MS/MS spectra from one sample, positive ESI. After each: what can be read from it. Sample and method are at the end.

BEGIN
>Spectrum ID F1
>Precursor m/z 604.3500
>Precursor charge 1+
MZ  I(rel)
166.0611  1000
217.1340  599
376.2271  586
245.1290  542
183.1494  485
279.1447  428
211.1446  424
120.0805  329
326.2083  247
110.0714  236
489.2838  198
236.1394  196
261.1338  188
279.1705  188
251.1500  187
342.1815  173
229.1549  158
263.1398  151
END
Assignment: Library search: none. Candidate ion formulas, none certain: C34H46N5O5+, score 0.10. Small ions: 120.0805 C8H10N+, 110.0714 C5H8N3+. Commonly read as 120.0805 (phenylalanine immonium), 110.0714 (histidine immonium), though other structures fit. Eluted at 171 s.

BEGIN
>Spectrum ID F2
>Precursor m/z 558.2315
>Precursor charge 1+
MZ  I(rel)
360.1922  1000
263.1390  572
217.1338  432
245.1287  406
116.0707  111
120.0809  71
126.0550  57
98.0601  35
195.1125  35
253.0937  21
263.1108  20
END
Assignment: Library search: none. Formula: undetermined. Small ions: 126.0550 C6H8NO2+, 120.0809 C8H10N+, 116.0707 C5H10NO2+. Eluted at 177 s.

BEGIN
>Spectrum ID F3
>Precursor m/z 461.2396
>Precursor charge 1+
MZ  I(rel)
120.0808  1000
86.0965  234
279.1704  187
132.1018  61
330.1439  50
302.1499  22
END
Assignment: Likely formula C23H32N4O6 ([M+H]+, ion C23H33N4O6+). Eluted at 197 s.
Peaks: 86.0965: C5H12N+; 120.0808: C8H10N+; 132.1018: C6H14NO2+; 279.1704: C15H23N2O3+
Ranked candidates for C23H32N4O6 [M+H]+: CC(C)CC(NC(=O)C(Cc1ccccc1)NC(=O)C(C)NC(=O)C1CCC(=O)N1)C(=O)O (in silico) (10%); CCC(C)C(NC(=O)C(Cc1ccccc1)NC(=O)C(C)NC(=O)C1CCC(=O)N1)C(=O)O (in silico) (5%); other (85%)

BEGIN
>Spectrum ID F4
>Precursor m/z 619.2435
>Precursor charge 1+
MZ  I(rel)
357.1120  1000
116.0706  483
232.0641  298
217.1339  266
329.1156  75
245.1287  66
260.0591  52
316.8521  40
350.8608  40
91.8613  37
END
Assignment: Tentative composition C29H39N4O9S+. Eluted at 202 s.
Peaks: 116.0706: C5H10NO2+; 217.1339: C13H17N2O+; 232.0641: C9H14NO4S+; 245.1287: C14H17N2O2+; 260.0591: C10H14NO5S+; 357.1120: C15H21N2O6S+

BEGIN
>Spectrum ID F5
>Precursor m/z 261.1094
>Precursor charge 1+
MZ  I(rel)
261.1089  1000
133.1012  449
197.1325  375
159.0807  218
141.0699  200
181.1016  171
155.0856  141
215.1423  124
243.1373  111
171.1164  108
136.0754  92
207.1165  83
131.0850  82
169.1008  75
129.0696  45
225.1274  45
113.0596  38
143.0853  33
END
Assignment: Tentative composition C13H18NaO4+. The call may need more than this one scan. Eluted at 214 s.
Peaks: 113.0596: C6H9O2+; 129.0696: C10H9+; 131.0850: C10H11+; 133.1012: C10H13+; 141.0699: C11H9+; 143.0853: C11H11+; 155.0856: C12H11+; 159.0807: C11H11O+; 169.1008: C13H13+; 261.1089: precursor

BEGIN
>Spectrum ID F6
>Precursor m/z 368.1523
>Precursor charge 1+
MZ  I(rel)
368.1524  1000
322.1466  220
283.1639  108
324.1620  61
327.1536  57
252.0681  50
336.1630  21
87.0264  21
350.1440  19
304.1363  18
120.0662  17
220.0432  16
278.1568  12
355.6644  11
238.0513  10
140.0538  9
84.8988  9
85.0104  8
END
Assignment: Tentative composition C18H26NO5S+. Eluted at 268 s.
Peaks: 87.0264: C4H7S+; 120.0662: C4H10NO3+; 140.0538: C7H10NS+; 220.0432: C11H10NO2S+; 252.0681: C12H14NO3S+; 278.1568: C16H24NOS+; 304.1363: C17H22NO2S+; 322.1466: C17H24NO3S+; 324.1620: C17H26NO3S+; 368.1524: precursor

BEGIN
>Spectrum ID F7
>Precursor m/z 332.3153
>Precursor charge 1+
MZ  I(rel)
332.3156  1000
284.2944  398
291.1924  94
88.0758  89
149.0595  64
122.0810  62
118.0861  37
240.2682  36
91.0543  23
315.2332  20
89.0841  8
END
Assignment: Tentative composition C19H42NO3+. Eluted at 309 s.
Peaks: 88.0758: C4H10NO+; 91.0543: C7H7+; 118.0861: C5H12NO2+; 122.0810: C4H12NO3+; 240.2682: C16H34N+; 284.2944: C18H38NO+; 332.3156: precursor
Ranked candidates for C19H42NO3 [M]+: CCCCCCCCCCCCCCC[N+](O)(CCO)CCO (in silico) (14%); other (86%)

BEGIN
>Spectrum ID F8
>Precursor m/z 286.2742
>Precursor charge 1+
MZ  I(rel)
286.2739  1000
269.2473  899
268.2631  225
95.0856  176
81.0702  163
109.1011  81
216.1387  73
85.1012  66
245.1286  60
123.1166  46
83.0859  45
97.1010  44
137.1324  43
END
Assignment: [M+H]+ of C17H35NO2; probably Pentadecanoyl Ethanolamide, CCCCCCCCCCCCCCC(=O)NCCO or a near isomer. Likely class: Organonitrogen compounds. Eluted at 322 s.
Peaks: 81.0702: C6H9+; 83.0859: C6H11+; 85.1012: C6H13+; 95.0856: C7H11+; 97.1010: C7H13+; 109.1011: C8H13+; 123.1166: C9H15+; 137.1324: C10H17+; 268.2631: C17H34NO+; 269.2473: C17H33O2+; 286.2739: precursor
Ranked candidates for C17H35NO2 [M+H]+: Pentadecanoyl Ethanolamide, CCCCCCCCCCCCCCC(=O)NCCO (13%); other (87%)

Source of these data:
Listed for the study as a whole: Pseudomonas, Bacillus
Mass spectrometer: Q Exactive
This injection: medium: LB; time: 96 hours
Title: Pseud Bac timecourse
MassIVE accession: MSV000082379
